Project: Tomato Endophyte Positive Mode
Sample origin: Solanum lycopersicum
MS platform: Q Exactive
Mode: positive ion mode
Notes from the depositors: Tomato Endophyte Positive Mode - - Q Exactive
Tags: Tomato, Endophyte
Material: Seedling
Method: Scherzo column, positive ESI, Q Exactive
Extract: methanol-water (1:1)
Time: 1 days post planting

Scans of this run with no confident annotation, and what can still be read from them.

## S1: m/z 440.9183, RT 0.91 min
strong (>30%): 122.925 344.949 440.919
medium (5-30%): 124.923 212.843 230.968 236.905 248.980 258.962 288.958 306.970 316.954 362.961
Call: Reads as inorganic or metal-containing ion. Confidence 0.80.

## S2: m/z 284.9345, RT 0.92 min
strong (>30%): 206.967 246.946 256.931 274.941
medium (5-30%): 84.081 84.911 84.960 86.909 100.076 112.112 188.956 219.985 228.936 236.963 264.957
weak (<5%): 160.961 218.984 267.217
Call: Reads as inorganic or metal-containing ion. Confidence 0.80.

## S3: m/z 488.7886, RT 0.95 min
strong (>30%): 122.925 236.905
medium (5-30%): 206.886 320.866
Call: Reads as inorganic or metal-containing ion. Confidence 0.80.

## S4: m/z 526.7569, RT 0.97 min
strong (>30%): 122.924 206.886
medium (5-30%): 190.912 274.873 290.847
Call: Reads as inorganic or metal-containing ion. Confidence 0.80.

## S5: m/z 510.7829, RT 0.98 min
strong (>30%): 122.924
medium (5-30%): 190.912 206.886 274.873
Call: Reads as inorganic or metal-containing ion. Confidence 0.80.

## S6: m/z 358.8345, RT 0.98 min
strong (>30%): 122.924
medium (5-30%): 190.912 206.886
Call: Reads as inorganic or metal-containing ion. Confidence 0.80.

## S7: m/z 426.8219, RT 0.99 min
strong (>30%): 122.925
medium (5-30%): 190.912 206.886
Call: Reads as inorganic or metal-containing ion. Confidence 0.80.

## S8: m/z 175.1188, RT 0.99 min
strong (>30%): 70.065 [C4H8N+ (C2H7N3O2 lost)] 116.071 [C5H10NO2+ (piece *CCCC(N)C(=O)O)] 175.119 [C6H15N4O2+ (precursor)]
medium (5-30%): 112.087 [C5H10N3+ (CH5NO2 lost)] 130.097 [C5H12N3O+ (CH3NO lost)] 158.092 [C6H12N3O2+ (NH3 lost)]
weak (<5%): 72.081 [C4H10N+ (C2H5N3O2 lost)]
Call: [M+H]+ of C6H14N4O2, probably Arginine, NC(N)=NCCCC(N)C(=O)O. Confidence 0.84.
Structure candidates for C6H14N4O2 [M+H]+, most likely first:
  Arginine, NC(N)=NCCCC(N)C(=O)O (0.84)
  something else (0.16)

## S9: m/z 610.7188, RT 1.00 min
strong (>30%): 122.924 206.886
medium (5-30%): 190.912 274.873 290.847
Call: Reads as inorganic or metal-containing ion. Confidence 0.80.

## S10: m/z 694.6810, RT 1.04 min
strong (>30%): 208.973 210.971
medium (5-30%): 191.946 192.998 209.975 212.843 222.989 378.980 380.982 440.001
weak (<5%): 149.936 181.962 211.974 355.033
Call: Reads as inorganic or metal-containing ion. Confidence 0.80.

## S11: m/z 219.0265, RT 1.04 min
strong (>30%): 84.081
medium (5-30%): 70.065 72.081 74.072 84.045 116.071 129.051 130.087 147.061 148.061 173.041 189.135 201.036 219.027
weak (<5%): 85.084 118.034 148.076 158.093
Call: Low-mass fragments fit 84.045 C4H6NO+, 70.065 C4H8N+. Formula: undetermined. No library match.

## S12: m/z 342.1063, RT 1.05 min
strong (>30%): 252.074 [C9H15KN3O3+ (C3H6O3 lost)] 296.100 [C11H19KN3O4+ (CH2O2 lost)] 324.095 [C12H19KN3O5+ (H2O lost)] 342.105 [C12H21KN3O6+ (precursor)]
weak (<5%): 314.111 [C11H21KN3O5+ (CO lost)]
Call: Tentatively Nicotianamine, NC(CCNC(CCN1CCC1C(=O)O)C(=O)O)C(=O)O (C12H21N3O6, [M+K]+). Another ion of the same compound would help confirm this. Confidence 0.66.

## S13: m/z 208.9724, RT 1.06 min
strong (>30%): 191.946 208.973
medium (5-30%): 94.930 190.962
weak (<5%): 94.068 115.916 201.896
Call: Reads as inorganic or metal-containing ion. Confidence 0.80.

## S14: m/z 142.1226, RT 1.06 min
strong (>30%): 142.123 [C8H16NO+ (precursor)]
medium (5-30%): 96.081 [C6H10N+ (C2H6O lost)] 124.039 124.112 [C8H14N+ (H2O lost)]
weak (<5%): 79.054 [C6H7+ (C2H9NO lost)] 82.065 [C5H8N+ (C3H8O lost)] 84.081 [C5H10N+ (C3H6O lost)] 93.070 [C7H9+ (CH7NO lost)] 98.060 [C5H8NO+ (C3H8 lost)] 113.964 125.060
Call: Likely formula C8H15NO ([M+H]+, ion C8H16NO+). Confidence 0.96.
Structure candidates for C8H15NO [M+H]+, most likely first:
  Tropine, CN1C2CCC1CC(O)C2 (0.21)
  8-methyl-8-azabicyclo[3.2.1]octan-6-ol, CN1C2CCCC1C(O)C2 (0.03)
  something else (0.76)

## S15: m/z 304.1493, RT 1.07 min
strong (>30%): 114.055 [C5H8NO2+ (piece *CN1CCC1C(=O)O)] 185.092 [C8H13N2O3+ (C4H9NO3 lost)] 286.139 [C12H20N3O5+ (H2O lost)]
medium (5-30%): 70.065 [C4H8N+] 86.060 [C4H8NO+] 141.102 [C7H13N2O+ (C5H9NO5 lost)] 142.086 [C7H12NO2+ (C5H10N2O4 lost)] 142.123 [C8H16NO+ (C4H6N2O5 lost)] 157.097 [C7H13N2O2+ (C5H9NO4 lost)]
weak (<5%): 102.055 [C4H8NO2+] 124.076 [C7H10NO+ (C5H12N2O5 lost)] 186.076 [C8H12NO4+ (piece *C(CCN1CCC1C(=O)O)C(=O)O)] 304.148 [C12H22N3O6+ (precursor)]
Call: [M+H]+ of C12H21N3O6, probably Nicotianamine, NC(CCNC(CCN1CCC1C(=O)O)C(=O)O)C(=O)O. Confidence 0.75.
Structure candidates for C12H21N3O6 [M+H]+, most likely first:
  Nicotianamine, NC(CCNC(CCN1CCC1C(=O)O)C(=O)O)C(=O)O (0.75)
  something else (0.25)

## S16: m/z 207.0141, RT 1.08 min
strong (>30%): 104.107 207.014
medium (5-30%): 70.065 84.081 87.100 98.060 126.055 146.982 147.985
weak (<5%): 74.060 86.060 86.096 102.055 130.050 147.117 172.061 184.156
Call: Tentative composition C5H9KN2NaO3+. Another ion of the same compound would help confirm this.

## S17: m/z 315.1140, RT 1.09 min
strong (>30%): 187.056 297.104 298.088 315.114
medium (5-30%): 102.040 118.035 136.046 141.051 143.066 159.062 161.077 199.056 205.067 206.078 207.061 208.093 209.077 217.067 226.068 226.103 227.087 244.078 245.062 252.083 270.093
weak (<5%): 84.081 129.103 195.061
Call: Mass differences fit NH3 to 298.088, H2O to 297.104, CH3NO to 270.093. Formula: undetermined. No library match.

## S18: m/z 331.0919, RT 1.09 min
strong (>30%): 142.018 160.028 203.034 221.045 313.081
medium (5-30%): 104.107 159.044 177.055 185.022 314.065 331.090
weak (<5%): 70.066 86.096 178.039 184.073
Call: Likely calcium adduct ion: CaC10H19N4O6+. Confidence 0.59.

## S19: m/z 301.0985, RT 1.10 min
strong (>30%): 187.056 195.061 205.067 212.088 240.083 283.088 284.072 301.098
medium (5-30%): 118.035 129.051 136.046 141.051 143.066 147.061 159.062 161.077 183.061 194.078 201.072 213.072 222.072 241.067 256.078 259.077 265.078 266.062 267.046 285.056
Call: Mass differences fit NH3 to 284.072, H2O to 283.088, H2O + NH3 to 266.062, CH3NO to 256.078. Formula: undetermined. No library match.
